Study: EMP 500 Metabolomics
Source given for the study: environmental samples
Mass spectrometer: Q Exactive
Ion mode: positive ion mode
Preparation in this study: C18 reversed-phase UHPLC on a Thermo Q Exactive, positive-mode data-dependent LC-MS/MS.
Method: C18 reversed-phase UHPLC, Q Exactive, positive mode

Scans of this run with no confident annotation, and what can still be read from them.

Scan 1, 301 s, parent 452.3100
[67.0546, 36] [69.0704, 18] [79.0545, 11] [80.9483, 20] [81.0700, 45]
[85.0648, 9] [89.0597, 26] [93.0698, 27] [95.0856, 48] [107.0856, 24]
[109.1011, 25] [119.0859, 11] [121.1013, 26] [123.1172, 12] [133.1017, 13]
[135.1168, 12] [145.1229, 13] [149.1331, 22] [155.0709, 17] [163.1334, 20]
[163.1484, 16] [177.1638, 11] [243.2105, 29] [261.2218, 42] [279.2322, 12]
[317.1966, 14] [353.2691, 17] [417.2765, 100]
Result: Fragments with one fitting formula: 163.1484 C12H19+, 163.1334 C8H19O3+, 155.0709 C8H11O3+, 149.1331 C11H17+, 145.1229 C8H17O2+, 135.1168 C10H15+, 133.1017 C10H13+, 123.1172 C9H15+, 121.1013 C9H13+, 119.0859 C9H11+, 109.1011 C8H13+, 107.0856 C8H11+, 95.0856 C7H11+, 93.0698 C7H9+, 89.0597 C4H9O2+, 81.0700 C6H9+, 79.0545 C6H7+, 69.0704 C5H9+, 67.0546 C5H7+. Ranked ion formulas (unconfirmed): C24H42N3O5+ 0.16. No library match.

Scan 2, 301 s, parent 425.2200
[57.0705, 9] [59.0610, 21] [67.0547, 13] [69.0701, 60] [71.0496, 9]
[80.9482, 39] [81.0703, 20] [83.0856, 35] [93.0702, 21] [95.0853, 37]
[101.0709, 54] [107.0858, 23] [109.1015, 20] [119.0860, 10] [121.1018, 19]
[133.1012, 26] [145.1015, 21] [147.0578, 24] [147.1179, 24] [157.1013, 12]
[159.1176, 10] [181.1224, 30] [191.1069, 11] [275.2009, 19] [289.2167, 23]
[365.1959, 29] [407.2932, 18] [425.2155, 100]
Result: Fragments with one fitting formula: 159.1176 C12H15+, 157.1013 C12H13+, 147.1179 C11H15+, 145.1015 C11H13+, 133.1012 C10H13+, 121.1018 C9H13+, 119.0860 C9H11+, 109.1015 C8H13+, 107.0858 C8H11+, 101.0709 C4H9N2O+, 95.0853 C7H11+, 93.0702 C7H9+, 83.0856 C6H11+, 81.0703 C6H9+, 71.0496 C4H7O+, 69.0701 C5H9+, 67.0547 C5H7+, 59.0610 C2H7N2+, 57.0705 C4H9+. Formula: undetermined. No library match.

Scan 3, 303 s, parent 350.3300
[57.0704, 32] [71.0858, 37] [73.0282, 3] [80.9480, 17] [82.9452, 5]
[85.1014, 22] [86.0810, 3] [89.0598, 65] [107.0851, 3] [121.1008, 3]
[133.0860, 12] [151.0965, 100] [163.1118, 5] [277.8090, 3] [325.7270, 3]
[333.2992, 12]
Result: Fragments with one fitting formula: 89.0598 C4H9O2+, 85.1014 C6H13+, 71.0858 C5H11+, 57.0704 C4H9+. Formula: undetermined. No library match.

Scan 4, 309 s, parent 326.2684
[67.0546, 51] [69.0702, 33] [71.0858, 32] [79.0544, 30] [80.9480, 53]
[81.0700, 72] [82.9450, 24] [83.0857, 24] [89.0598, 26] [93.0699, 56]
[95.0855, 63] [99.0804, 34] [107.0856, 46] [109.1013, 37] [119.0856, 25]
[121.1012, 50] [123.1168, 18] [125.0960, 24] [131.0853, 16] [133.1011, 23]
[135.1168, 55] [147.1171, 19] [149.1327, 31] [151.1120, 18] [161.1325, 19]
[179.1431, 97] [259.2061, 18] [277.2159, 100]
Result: Likely formula C19H32O3 ([M+NH4]+, ion C19H36NO3+).
Peaks: 67.0546 = C5H7+; 69.0702 = C5H9+; 71.0858 = C5H11+; 79.0544 = C6H7+; 81.0700 = C6H9+; 83.0857 = C6H11+; 93.0699 = C7H9+; 95.0855 = C7H11+; 99.0804 = C6H11O+; 107.0856 = C8H11+; 109.1013 = C8H13+; 119.0856 = C9H11+; 121.1012 = C9H13+; 123.1168 = C9H15+; 125.0960 = C8H13O+; 131.0853 = C10H11+; 133.1011 = C10H13+; 135.1168 = C10H15+; 147.1171 = C11H15+; 149.1327 = C11H17+; 151.1120 = C10H15O+; 161.1325 = C12H17+; 179.1431 = C12H19O+; 259.2061 = C18H27O+ loss of CH9NO2; 277.2159 = C18H29O2+ loss of CH7NO

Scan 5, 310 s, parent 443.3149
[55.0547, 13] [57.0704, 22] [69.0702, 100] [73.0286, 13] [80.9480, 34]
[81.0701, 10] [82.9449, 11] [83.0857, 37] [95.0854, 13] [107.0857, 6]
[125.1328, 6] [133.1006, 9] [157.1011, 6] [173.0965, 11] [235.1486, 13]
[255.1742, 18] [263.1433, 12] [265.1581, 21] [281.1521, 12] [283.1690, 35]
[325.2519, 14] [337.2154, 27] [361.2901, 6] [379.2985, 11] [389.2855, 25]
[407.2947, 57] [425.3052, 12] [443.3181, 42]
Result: Likely formula C28H42O4 ([M+H]+, ion C28H43O4+). Class: Steroids and steroid derivatives.
Peaks: 55.0547 = C4H7+; 57.0704 = C4H9+; 69.0702 = C5H9+; 73.0286 = C3H5O2+; 81.0701 = C6H9+; 83.0857 = C6H11+; 95.0854 = C7H11+; 107.0857 = C8H11+; 125.1328 = C9H17+; 133.1006 = C10H13+; 157.1011 = C12H13+; 173.0965 = C12H13O+; 235.1486 = C18H19+; 255.1742 = C18H23O+; 283.1690 = C19H23O2+; 325.2519 = C23H33O+; 361.2901 = C27H37+ loss of CH6O4; 379.2985 = C27H39O+ loss of CH2O2 + H2O; 389.2855 = C28H37O+ loss of 3 H2O; 407.2947 = C28H39O2+ loss of 2 H2O; 425.3052 = C28H41O3+ loss of H2O; 443.3181 = precursor
Candidates for C28H42O4 [M+H]+, with the chance of each: CC(C)C(C)C=CC(C)C1CC(=O)C2=C3C(O)C4OC45CC(O)CCC5(C)C3CCC21C, p=29%; CC(C)C(C)C=CC(C)C1CC2OC23C2=CC(=O)C4(O)CC(O)CCC4(C)C2CCC13C, p=18%; ergosta-4,7,22-trien-3beta,9alpha,14beta-trihydroxyl-6-one, CC(C)C(C)C=CC(C)C1CCC2(O)C3=CC(=O)C4=CC(O)CCC4(C)C3(O)CCC12C, p=5%; something else, p=48%

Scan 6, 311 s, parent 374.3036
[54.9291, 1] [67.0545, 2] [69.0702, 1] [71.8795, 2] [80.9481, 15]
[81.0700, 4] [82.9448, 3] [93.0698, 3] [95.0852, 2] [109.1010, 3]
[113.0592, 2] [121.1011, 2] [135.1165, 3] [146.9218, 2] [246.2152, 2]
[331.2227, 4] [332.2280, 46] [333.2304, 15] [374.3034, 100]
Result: Ion formula probably C24H40NO2+. This scan alone may not settle the call.

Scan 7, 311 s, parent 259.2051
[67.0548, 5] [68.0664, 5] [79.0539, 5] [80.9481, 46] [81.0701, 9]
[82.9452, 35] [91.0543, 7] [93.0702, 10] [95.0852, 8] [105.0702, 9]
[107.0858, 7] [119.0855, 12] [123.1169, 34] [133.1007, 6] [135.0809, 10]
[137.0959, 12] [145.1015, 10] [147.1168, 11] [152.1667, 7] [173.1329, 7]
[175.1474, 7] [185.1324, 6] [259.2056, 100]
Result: Ion formula probably C18H27O+.
Peaks: 67.0548 = C5H7+; 79.0539 = C6H7+; 81.0701 = C6H9+; 91.0543 = C7H7+; 93.0702 = C7H9+; 95.0852 = C7H11+; 105.0702 = C8H9+; 107.0858 = C8H11+; 119.0855 = C9H11+; 123.1169 = C9H15+; 133.1007 = C10H13+; 135.0809 = C9H11O+; 137.0959 = C9H13O+; 145.1015 = C11H13+; 147.1168 = C11H15+; 173.1329 = C13H17+ loss of C5H10O; 175.1474 = C13H19+ loss of C5H8O; 185.1324 = C14H17+ loss of C4H10O; 259.2056 = precursor
Candidates, with the chance of each: 6,14-dimethyl-10-methylidenepentadeca-5,13-dien-7-yn-2-one, C=C(CC#CC(C)=CCCC(C)=O)CCC=C(C)C as [M+H]+, p=12%; 6,10,14-trimethylpentadeca-5,7,9,11,13-pentaen-2-one, CC(=O)CCC=C(C)C=CC=C(C)C=CC=C(C)C as [M+H]+, p=5%; Bolandiol, CC12CCC3C4CCC(O)C=C4CCC3C1CCC2O as [M+H-H2O]+, p=3%; something else, p=80%

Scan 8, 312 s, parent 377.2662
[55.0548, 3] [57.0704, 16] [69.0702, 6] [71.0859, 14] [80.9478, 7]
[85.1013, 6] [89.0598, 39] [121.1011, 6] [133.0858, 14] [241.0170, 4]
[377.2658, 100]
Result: Ion formula probably C21H38NaO4+. This ion alone may not settle the call.
Peaks: 55.0548 = C4H7+; 57.0704 = C4H9+; 69.0702 = C5H9+; 71.0859 = C5H11+; 85.1013 = C6H13+; 121.1011 = C9H13+; 377.2658 = precursor

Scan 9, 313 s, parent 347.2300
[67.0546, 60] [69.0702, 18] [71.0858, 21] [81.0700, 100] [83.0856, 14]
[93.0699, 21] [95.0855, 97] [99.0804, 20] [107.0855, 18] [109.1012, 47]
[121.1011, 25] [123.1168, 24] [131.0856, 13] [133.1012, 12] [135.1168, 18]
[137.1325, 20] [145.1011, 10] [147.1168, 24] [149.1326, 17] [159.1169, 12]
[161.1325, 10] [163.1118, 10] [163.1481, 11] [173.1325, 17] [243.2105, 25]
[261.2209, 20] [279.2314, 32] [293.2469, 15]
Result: Fragments with one fitting formula: 163.1481 C12H19+, 161.1325 C12H17+, 149.1326 C11H17+, 147.1168 C11H15+, 145.1011 C11H13+, 137.1325 C10H17+, 135.1168 C10H15+, 133.1012 C10H13+, 131.0856 C10H11+, 123.1168 C9H15+, 121.1011 C9H13+, 109.1012 C8H13+, 107.0855 C8H11+, 95.0855 C7H11+, 93.0699 C7H9+, 83.0856 C6H11+, 81.0700 C6H9+, 71.0858 C5H11+, 69.0702 C5H9+, 67.0546 C5H7+. Ranked ion formulas (unconfirmed): C20H31N2O3+ 0.14. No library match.

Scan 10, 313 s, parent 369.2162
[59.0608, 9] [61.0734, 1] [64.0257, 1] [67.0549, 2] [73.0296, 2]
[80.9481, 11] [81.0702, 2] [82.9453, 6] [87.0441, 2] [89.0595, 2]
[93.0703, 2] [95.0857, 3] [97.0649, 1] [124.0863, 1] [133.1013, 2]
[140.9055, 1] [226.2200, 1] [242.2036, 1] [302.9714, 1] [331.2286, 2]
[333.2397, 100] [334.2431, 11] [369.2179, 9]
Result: Likely formula C19H35ClO3 ([M+Na]+, ion C19H35ClNaO3+).
Peaks: 333.2397 = C19H34NaO3+ loss of HCl; 369.2179 = precursor

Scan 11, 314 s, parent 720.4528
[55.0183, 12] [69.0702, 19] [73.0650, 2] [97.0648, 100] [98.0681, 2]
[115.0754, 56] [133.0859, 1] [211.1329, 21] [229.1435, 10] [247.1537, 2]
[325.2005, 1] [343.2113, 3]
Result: Likely formula C36H62O13 ([M+NH4]+, ion C36H66NO13+).
Peaks: 55.0183 = C3H3O+; 69.0702 = C5H9+; 97.0648 = C6H9O+; 115.0754 = C6H11O2+; 211.1329 = C12H19O3+; 229.1435 = C12H21O4+

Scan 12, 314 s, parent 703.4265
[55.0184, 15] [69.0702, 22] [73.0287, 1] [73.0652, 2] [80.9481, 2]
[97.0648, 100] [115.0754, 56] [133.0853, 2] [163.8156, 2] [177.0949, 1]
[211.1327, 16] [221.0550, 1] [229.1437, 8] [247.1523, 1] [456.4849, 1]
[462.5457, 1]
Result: Ion formula probably C36H63O13+.
Peaks: 55.0184 = C3H3O+; 69.0702 = C5H9+; 97.0648 = C6H9O+; 115.0754 = C6H11O2+; 211.1327 = C12H19O3+; 229.1437 = C12H21O4+

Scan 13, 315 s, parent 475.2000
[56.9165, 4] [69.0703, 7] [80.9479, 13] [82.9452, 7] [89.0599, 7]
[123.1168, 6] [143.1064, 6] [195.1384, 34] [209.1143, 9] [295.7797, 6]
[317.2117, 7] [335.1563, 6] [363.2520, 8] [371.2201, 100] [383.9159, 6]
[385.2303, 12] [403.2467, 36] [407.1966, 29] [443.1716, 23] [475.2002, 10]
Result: Fragments with one fitting formula: 123.1168 C9H15+, 89.0599 C4H9O2+, 69.0703 C5H9+. Formula: undetermined. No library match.

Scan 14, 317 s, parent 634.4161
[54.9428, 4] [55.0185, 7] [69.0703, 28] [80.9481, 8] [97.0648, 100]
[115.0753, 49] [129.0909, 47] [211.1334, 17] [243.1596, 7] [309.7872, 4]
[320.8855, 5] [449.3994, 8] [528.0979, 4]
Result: Fragments with one fitting formula: 69.0703 C5H9+, 55.0185 C3H3O+. Ranked ion formulas (unconfirmed): C32H60NO11+ 0.22. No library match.

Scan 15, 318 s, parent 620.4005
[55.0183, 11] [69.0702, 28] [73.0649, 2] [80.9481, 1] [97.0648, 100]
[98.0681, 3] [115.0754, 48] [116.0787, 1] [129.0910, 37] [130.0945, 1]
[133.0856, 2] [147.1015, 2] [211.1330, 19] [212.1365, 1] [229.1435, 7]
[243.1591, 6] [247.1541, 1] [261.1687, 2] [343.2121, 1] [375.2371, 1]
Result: Fragments with one fitting formula: 69.0702 C5H9+, 55.0183 C3H3O+. Ranked ion formulas (unconfirmed): C31H58NO11+ 0.14. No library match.

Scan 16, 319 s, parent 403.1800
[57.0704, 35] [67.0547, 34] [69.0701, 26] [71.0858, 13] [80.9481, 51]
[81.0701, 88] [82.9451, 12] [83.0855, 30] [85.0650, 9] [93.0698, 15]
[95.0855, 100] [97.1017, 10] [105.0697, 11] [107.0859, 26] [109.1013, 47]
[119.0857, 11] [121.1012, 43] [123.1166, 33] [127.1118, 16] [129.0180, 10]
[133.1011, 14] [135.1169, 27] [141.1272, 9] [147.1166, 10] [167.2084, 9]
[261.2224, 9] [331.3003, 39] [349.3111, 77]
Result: Fragments with one fitting formula: 147.1166 C11H15+, 135.1169 C10H15+, 133.1011 C10H13+, 123.1166 C9H15+, 121.1012 C9H13+, 119.0857 C9H11+, 109.1013 C8H13+, 107.0859 C8H11+, 105.0697 C8H9+, 97.1017 C7H13+, 95.0855 C7H11+, 93.0698 C7H9+, 83.0855 C6H11+, 81.0701 C6H9+, 71.0858 C5H11+, 69.0701 C5H9+, 67.0547 C5H7+, 57.0704 C4H9+. Formula: undetermined. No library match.

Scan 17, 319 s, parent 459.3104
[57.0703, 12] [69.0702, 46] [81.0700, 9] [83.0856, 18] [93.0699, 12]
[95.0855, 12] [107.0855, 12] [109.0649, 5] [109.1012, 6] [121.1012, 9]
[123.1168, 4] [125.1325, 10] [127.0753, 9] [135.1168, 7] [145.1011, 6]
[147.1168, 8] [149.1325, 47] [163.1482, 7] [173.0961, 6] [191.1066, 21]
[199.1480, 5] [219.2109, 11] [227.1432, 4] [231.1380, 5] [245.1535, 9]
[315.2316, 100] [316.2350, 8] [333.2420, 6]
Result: [M+H]+ of C28H42O5; a weak lead is Chaxine B, CC(C)C(C)C=CC(C)C1CCC2C(=CC(=O)OC3(C)CCC(O)CC3=O)C(=O)CCC21C or something close to it.
Peaks: 57.0703 = C4H9+; 69.0702 = C5H9+; 81.0700 = C6H9+; 83.0856 = C6H11+; 93.0699 = C7H9+; 95.0855 = C7H11+; 107.0855 = C8H11+; 109.0649 = C7H9O+; 109.1012 = C8H13+; 121.1012 = C9H13+; 123.1168 = C9H15+; 125.1325 = C9H17+; 127.0753 = C7H11O2+; 135.1168 = C10H15+; 145.1011 = C11H13+; 147.1168 = C11H15+; 149.1325 = C11H17+; 163.1482 = C12H19+; 173.0961 = C12H13O+; 191.1066 = C12H15O2+; 199.1480 = C15H19+; 219.2109 = C16H27+; 227.1432 = C16H19O+; 231.1380 = C15H19O2+; 245.1535 = C16H21O2+; 315.2316 = C21H31O2+; 333.2420 = C21H33O3+
Candidates for C28H42O5 [M+H]+, with the chance of each: Chaxine B, CC(C)C(C)C=CC(C)C1CCC2C(=CC(=O)OC3(C)CCC(O)CC3=O)C(=O)CCC21C, p=41%; CC(C)C(C)C=CC(C)C1CCC2C(=CC(=O)OC3CCC(C)(O)C(=O)C3)C(=O)CCC21C, p=16%; something else, p=43%

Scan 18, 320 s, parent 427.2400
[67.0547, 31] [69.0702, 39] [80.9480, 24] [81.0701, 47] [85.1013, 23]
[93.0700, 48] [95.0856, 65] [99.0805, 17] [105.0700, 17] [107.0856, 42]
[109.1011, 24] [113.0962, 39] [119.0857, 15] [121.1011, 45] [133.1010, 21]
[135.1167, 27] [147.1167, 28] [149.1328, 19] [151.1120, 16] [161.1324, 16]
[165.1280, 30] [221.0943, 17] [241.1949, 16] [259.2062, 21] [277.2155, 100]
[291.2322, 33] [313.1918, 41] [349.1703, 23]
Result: Fragments with one fitting formula: 165.1280 C11H17O+, 161.1324 C12H17+, 151.1120 C10H15O+, 149.1328 C11H17+, 147.1167 C11H15+, 135.1167 C10H15+, 133.1010 C10H13+, 121.1011 C9H13+, 119.0857 C9H11+, 109.1011 C8H13+, 107.0856 C8H11+, 105.0700 C8H9+, 95.0856 C7H11+, 93.0700 C7H9+, 85.1013 C6H13+, 81.0701 C6H9+, 69.0702 C5H9+, 67.0547 C5H7+. Formula: undetermined. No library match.

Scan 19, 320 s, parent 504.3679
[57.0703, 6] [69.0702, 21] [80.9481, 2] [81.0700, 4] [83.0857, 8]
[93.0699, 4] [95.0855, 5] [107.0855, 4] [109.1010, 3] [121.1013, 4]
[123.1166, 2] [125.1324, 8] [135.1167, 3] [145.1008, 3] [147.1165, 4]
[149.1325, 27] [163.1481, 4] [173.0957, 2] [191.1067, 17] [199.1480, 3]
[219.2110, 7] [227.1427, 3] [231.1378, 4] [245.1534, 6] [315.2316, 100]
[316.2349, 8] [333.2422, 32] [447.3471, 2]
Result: Likely formula C30H46O5 ([M+NH4]+, ion C30H50NO5+).
Peaks: 57.0703 = C4H9+; 69.0702 = C5H9+; 83.0857 = C6H11+; 93.0699 = C7H9+; 95.0855 = C7H11+; 107.0855 = C8H11+; 125.1324 = C9H17+; 147.1165 = C11H15+; 149.1325 = C11H17+; 191.1067 = C12H15O2+; 219.2110 = C16H27+; 245.1534 = C16H21O2+; 315.2316 = C21H31O2+; 333.2422 = C21H33O3+
